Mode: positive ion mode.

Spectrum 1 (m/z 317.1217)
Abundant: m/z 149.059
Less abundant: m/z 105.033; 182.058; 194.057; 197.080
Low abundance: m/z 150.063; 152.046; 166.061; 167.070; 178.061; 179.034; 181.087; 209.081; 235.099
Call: Tentatively Diethylene glycol dibenzoate, O=C(OCCOCCOC(=O)c1ccccc1)c1ccccc1 (C18H18O5, [M+H]+). The selected precursor is its M+2 isotope peak. Confidence 0.56. Eluted at 150 s.

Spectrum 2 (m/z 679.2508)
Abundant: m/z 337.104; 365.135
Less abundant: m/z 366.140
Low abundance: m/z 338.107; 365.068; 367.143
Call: Tentative formulas, best first: C29H43O18+, score 0.09. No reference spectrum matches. Eluted at 77 s.

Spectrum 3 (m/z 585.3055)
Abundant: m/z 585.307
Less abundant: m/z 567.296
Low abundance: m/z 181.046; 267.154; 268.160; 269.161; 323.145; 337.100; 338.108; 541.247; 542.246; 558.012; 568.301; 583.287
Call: Losses from the precursor: H2O to 567.296. Tentative formulas, best first: C28H45N2O11+, score 0.10. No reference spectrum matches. Eluted at 192 s.

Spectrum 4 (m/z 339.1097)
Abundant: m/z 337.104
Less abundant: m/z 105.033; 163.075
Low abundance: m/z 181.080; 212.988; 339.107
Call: Tentatively Diethylene glycol dibenzoate, O=C(OCCOCCOC(=O)c1ccccc1)c1ccccc1 (C18H18O5, [M+Na]+). The selected precursor is its M+2 isotope peak. Confidence 0.65. Eluted at 80 s.

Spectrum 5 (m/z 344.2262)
Abundant: m/z 89.059 [C4H9O2+]; 105.033 [C7H5O+]; 133.086 [C6H13O3+]; 163.075 [C10H11O2+]
Less abundant: m/z 164.078; 177.113 [C8H17O4+]
Low abundance: m/z 106.034; 153.058; 154.064; 185.080 [C9H13O4+]; 211.076; 217.074; 327.197
Call: [M+NH4]+ of C14H30O8, probably heptaethylene glycol, OCCOCCOCCOCCOCCOCCOCCO. Confidence 0.88. Eluted at 157 s.
Ranked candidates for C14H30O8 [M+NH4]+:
- heptaethylene glycol, OCCOCCOCCOCCOCCOCCOCCO, p=0.88
- something else, p=0.12

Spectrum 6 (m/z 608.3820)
Abundant: m/z 133.086 [C6H13O3+]; 267.156
Less abundant: m/z 89.060 [C4H9O2+]; 177.111 [C8H17O4+]
Low abundance: m/z 134.088; 221.137; 265.164; 268.157; 293.134; 365.133 [C11H25O13+]; 366.139; 591.355 [C26H55O14+ (loss of NH3)]; 592.358; 608.382 [C26H58NO14+ (precursor)]
Call: The ion is C26H58NO14+. Confidence 1.00. Eluted at 203 s.

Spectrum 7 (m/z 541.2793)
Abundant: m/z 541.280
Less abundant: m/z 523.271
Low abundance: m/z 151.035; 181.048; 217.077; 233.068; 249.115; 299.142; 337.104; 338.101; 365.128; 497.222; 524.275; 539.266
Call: Losses from the precursor: H2O to 523.271. Tentative formulas, best first: C30H36F3N4O2+, score 0.12; C26H41N2O10+, score 0.09. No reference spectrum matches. Eluted at 187 s.

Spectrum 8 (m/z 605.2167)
Abundant: m/z 605.216 [C28H38NaO13+ (precursor)]
Less abundant: m/z 291.120; 337.103 [C18H18NaO5+]; 365.135 [C20H22NaO5+]
Low abundance: m/z 249.110; 265.103; 265.136; 267.156 [C13H24NaO4+]; 292.122; 293.132; 295.145; 351.146 [C18H23O7+]; 366.137; 397.123 [C20H22NaO7+]
Call: Likely Lyoniresinol 9'-glucoside, COc1cc(C2c3c(cc(OC)c(O)c3OC)CC(CO)C2COC2OC(CO)C(O)C(O)C2O)cc(OC)c1O or a close isomer (C28H38O13, [M+Na]+). Confidence 0.73. Eluted at 190 s.
Ranked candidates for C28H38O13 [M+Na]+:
- Lyoniresinol 9'-glucoside, COc1cc(C2c3c(cc(OC)c(O)c3OC)CC(CO)C2COC2OC(CO)C(O)C(O)C2O)cc(OC)c1O, p=0.73
- Lyoniresinol 9-glucoside, COc1cc(C2c3c(cc(OC)c(O)c3OC)CC(COC3OC(CO)C(O)C(O)C3O)C2CO)cc(OC)c1O, p=0.03
- something else, p=0.24

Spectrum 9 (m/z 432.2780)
Abundant: m/z 89.060 [C4H9O2+]; 133.086 [C6H13O3+]
Less abundant: m/z 177.111 [C8H17O4+]; 249.066
Low abundance: m/z 90.062; 134.085; 149.060; 151.036; 213.043; 221.137 [C10H21O5+]; 231.056; 233.076; 275.077; 415.252 [C18H39O10+ (loss of NH3)]
Call: [M+NH4]+ of C18H38O10, probably Nonaethylene glycol, OCCOCCOCCOCCOCCOCCOCCOCCOCCO. Likely class: Organooxygen compounds. Confidence 0.78. Eluted at 179 s.
Ranked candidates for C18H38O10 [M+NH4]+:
- Nonaethylene glycol, OCCOCCOCCOCCOCCOCCOCCOCCOCCO, p=0.78
- something else, p=0.22

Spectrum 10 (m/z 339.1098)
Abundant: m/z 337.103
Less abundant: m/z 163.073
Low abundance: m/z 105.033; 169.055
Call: Tentatively Diethylene glycol dibenzoate, O=C(OCCOCCOC(=O)c1ccccc1)c1ccccc1 (C18H18O5, [M+Na]+). The selected precursor is its M+2 isotope peak. Confidence 0.65. Eluted at 111 s.

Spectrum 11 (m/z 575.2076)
Abundant: m/z 575.206 [C27H36NaO12+ (precursor)]
Less abundant: m/z 337.102 [C18H18NaO5+]; 365.134 [C20H22NaO5+]
Low abundance: m/z 181.050 [C9H9O4+]; 249.111; 250.116; 261.109 [C13H18NaO4+]; 265.141 [C13H22NaO4+]; 267.159; 338.108; 352.154; 366.137; 571.319; 572.323
Call: Likely Lyoniside, COc1cc(C2c3c(cc(OC)c(O)c3OC)CC(CO)C2COC2OCC(O)C(O)C2O)cc(OC)c1O or a close isomer (C27H36O12, [M+Na]+). This scan alone may not settle the call. Confidence 0.73. Eluted at 198 s.
Ranked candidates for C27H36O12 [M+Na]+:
- Lyoniside, COc1cc(C2c3c(cc(OC)c(O)c3OC)CC(CO)C2COC2OCC(O)C(O)C2O)cc(OC)c1O, p=0.21
- COc1cc(C2c3c(cc(OC)c(OC4OCC(O)C(O)C4O)c3OC)CC(CO)C2CO)cc(OC)c1O, p=0.04
- something else, p=0.75

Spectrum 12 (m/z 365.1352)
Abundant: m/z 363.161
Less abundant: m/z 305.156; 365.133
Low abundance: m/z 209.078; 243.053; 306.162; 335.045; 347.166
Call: Best ion formula, uncertain: C20H22NaO5+. Another ion of the same compound would help confirm this. Some main peaks are unassigned, so the spectrum may be mixed. Eluted at 157 s.

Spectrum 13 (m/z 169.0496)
Abundant: m/z 111.007 [C5H3O3+ (loss of C3H6O)]
Less abundant: m/z 126.031; 141.056 [C7H9O3+ (loss of CO)]
Low abundance: m/z 68.996 [C3HO2+]; 84.958; 91.054 [C7H7+ (loss of CH2O4)]; 111.048; 112.010; 127.032
Call: Tentatively 2,6-Dimethoxyquinone, COC1=CC(=O)C=C(OC)C1=O (C8H8O4, [M+H]+). Confidence 0.60. Eluted at 104 s.
Ranked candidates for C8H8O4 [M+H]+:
- 2,6-Dimethoxyquinone, COC1=CC(=O)C=C(OC)C1=O, p=0.60
- 2,5-Dimethoxy-1,4-benzoquinone, COC1=CC(=O)C(OC)=CC1=O, p=0.14
- 4,5-dimethoxycyclohexa-3,5-diene-1,2-dione, COC1=CC(=O)C(=O)C=C1OC, p=0.05
- 3,5-dimethoxycyclohexa-3,5-diene-1,2-dione, COC1=CC(=O)C(=O)C(OC)=C1, p=0.04
- something else, p=0.17

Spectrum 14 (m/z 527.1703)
Abundant: m/z 527.172 [C22H32NaO13+ (precursor)]
Less abundant: m/z 329.081 [C12H18NaO9+]
Low abundance: m/z 149.059; 215.024; 220.069; 283.115; 283.152; 330.084; 337.106 [C20H17O5+]; 338.101; 465.173 [C21H30NaO10+ (loss of CH2O3)]; 467.155
Call: Ion C22H32NaO13+, likely [M+Na]+ of C22H32O13; structure open. This scan alone may not settle the call. Confidence 0.90. Eluted at 167 s.
Ranked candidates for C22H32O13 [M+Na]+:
- COc1cc(CC(O)CO)ccc1OC1OC(COC(=O)CC(C)(O)CC(=O)O)C(O)C(O)C1O (in silico), p=0.13
- something else, p=0.87

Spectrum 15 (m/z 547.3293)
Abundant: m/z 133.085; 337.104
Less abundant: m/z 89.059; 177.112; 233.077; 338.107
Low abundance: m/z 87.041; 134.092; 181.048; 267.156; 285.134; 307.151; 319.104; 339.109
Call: The ion is C24H51O13+. This scan alone may not settle the call. Eluted at 198 s.

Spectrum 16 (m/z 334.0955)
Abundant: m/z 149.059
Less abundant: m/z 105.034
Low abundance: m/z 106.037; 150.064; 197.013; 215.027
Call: Tentative formulas, best first: C15H17N3O4P+, score 0.11. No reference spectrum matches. Eluted at 128 s.

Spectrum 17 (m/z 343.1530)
Abundant: m/z 105.033 [C7H5O+]; 163.075 [C10H11O2+]
Low abundance: m/z 106.036; 164.080; 181.082; 183.099; 283.027
Call: Tentatively Di(propylene glycol) dibenzoate, CC(COCC(C)OC(=O)c1ccccc1)OC(=O)c1ccccc1 (C20H22O5, [M+H]+). Likely class: Benzene and substituted derivatives. Confidence 0.60. Eluted at 72 s.
Ranked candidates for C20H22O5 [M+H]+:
- Di(propylene glycol) dibenzoate, CC(COCC(C)OC(=O)c1ccccc1)OC(=O)c1ccccc1, p=0.60
- 2-(2-benzoyloxypropoxy)propyl benzoate, CC(COC(=O)c1ccccc1)OCC(C)OC(=O)c1ccccc1, p=0.11
- 3-(3-benzoyloxypropoxy)propyl benzoate, O=C(OCCCOCCCOC(=O)c1ccccc1)c1ccccc1, p=0.10
- 2-(1-benzoyloxypropan-2-yloxy)propyl benzoate, CC(COC(=O)c1ccccc1)OC(C)COC(=O)c1ccccc1, p=0.09
- something else, p=0.10

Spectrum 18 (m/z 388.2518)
Abundant: m/z 89.059 [C4H9O2+]; 133.085 [C6H13O3+]
Less abundant: m/z 177.112 [C8H17O4+]
Low abundance: m/z 87.043 [C4H7O2+]; 90.065; 107.069 [C4H11O3+]; 134.087; 205.093; 215.026; 221.140; 327.199; 328.203; 371.225 [C16H35O9+ (loss of NH3)]
Call: [M+NH4]+ of C16H34O9, probably Octaethylene glycol, OCCOCCOCCOCCOCCOCCOCCOCCO. This scan alone may not settle the call. Confidence 0.81. Eluted at 169 s.
Ranked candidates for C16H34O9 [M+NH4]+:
- Octaethylene glycol, OCCOCCOCCOCCOCCOCCOCCOCCO, p=0.81
- something else, p=0.19

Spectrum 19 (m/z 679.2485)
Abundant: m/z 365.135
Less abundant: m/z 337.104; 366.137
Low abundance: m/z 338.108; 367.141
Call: Tentative formulas, best first: C29H43O18+, score 0.16. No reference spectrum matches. Eluted at 108 s.

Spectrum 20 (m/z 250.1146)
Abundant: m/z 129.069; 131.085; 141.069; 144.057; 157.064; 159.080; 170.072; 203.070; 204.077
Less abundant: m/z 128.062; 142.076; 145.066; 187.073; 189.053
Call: Best ion formula, uncertain: C14H17O4+. The selected precursor is its M+1 isotope peak. Confidence 0.89. Eluted at 197 s.

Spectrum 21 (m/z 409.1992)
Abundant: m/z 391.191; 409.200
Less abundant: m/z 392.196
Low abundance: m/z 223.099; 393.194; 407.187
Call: Losses from the precursor: H2O to 391.191. Tentative formulas, best first: C25H29O5+, score 0.72; C23H30NaO5+, score 0.16. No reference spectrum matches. Eluted at 163 s.

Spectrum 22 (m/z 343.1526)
Abundant: m/z 105.033 [C7H5O+]; 163.075 [C10H11O2+]
Less abundant: m/z 153.054 [C8H9O3+]; 185.079
Low abundance: m/z 95.048 [C6H7O+]; 106.037; 164.077
Call: Tentatively Di(propylene glycol) dibenzoate, CC(COCC(C)OC(=O)c1ccccc1)OC(=O)c1ccccc1 (C20H22O5, [M+H]+). Confidence 0.60. Eluted at 134 s.
Ranked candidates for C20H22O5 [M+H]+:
- Di(propylene glycol) dibenzoate, CC(COCC(C)OC(=O)c1ccccc1)OC(=O)c1ccccc1, p=0.60
- 2-(2-benzoyloxypropoxy)propyl benzoate, CC(COC(=O)c1ccccc1)OCC(C)OC(=O)c1ccccc1, p=0.11
- 3-(3-benzoyloxypropoxy)propyl benzoate, O=C(OCCCOCCCOC(=O)c1ccccc1)c1ccccc1, p=0.10
- 2-(1-benzoyloxypropan-2-yloxy)propyl benzoate, CC(COC(=O)c1ccccc1)OC(C)COC(=O)c1ccccc1, p=0.09
- something else, p=0.10

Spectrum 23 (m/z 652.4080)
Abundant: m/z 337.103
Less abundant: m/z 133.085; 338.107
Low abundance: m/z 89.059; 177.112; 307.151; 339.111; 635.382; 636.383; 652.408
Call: Best ion formula, uncertain: C28H62NO15+. Eluted at 208 s.

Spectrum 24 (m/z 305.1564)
Abundant: m/z 305.156 [C12H26NaO7+ (precursor)]
Low abundance: m/z 105.034 [C7H5O+]; 137.059; 138.063; 150.978; 155.033
Call: [M+Na]+ of C12H26O7, probably Hexaethylene glycol, OCCOCCOCCOCCOCCOCCO. Another ion of the same compound would help confirm this. Confidence 0.79. Eluted at 124 s.

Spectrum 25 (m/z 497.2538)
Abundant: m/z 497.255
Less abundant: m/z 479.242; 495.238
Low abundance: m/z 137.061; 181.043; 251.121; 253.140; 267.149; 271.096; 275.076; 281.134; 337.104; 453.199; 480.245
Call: Losses from the precursor: H2O to 479.242. Tentative formulas, best first: C24H37N2O9+, score 0.10. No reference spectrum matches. Eluted at 181 s.

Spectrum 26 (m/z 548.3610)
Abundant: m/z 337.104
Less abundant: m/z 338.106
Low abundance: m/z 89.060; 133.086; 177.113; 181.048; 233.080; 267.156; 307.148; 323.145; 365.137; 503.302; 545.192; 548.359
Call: The ion is C24H54NO12+. This scan alone may not settle the call. Some main peaks are unassigned, so the spectrum may be mixed. Eluted at 193 s.

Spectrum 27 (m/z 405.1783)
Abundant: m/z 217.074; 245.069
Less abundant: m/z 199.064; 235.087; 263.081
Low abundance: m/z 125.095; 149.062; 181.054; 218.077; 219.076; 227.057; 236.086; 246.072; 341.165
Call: Tentative formulas, best first: C19H25N4O6+, score 0.16. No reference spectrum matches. Eluted at 60 s.

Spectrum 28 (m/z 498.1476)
Abundant: m/z 185.080
Less abundant: m/z 153.054
Low abundance: m/z 115.040 [C5H7O3+]; 133.048; 154.058; 170.058; 186.084; 194.056; 197.081; 209.081 [C11H13O4+]; 227.091; 259.064; 268.069; 281.100
Call: Best ion formula, uncertain: C19H29N3NaO9S+. Another ion of the same compound would help confirm this. Confidence 0.73. Eluted at 151 s.

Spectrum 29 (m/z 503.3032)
Abundant: m/z 89.058 [C4H9O2+]; 133.086 [C6H13O3+]
Less abundant: m/z 177.112 [C8H17O4+]; 261.109; 265.141 [C15H21O4+]; 267.156
Low abundance: m/z 87.044 [C4H7O2+]; 89.042; 90.061; 131.068; 134.089; 181.048; 291.117; 501.191
Call: [M+H]+ of C22H46O12, probably undecaethylene glycol, OCCOCCOCCOCCOCCOCCOCCOCCOCCOCCOCCO. Likely class: Organooxygen compounds. This scan alone may not settle the call. Confidence 0.78. Eluted at 193 s.
Ranked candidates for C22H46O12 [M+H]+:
- undecaethylene glycol, OCCOCCOCCOCCOCCOCCOCCOCCOCCOCCOCCO, p=0.78
- something else, p=0.22

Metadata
Source: Homo sapiens
Acquired on: maXis
Preparation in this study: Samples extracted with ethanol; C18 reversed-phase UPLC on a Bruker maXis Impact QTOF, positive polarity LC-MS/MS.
Material: skin swab
Clinical group: healthy late preterm infant
Method: C18 RP-UPLC maXis Impact positive mode
Tags: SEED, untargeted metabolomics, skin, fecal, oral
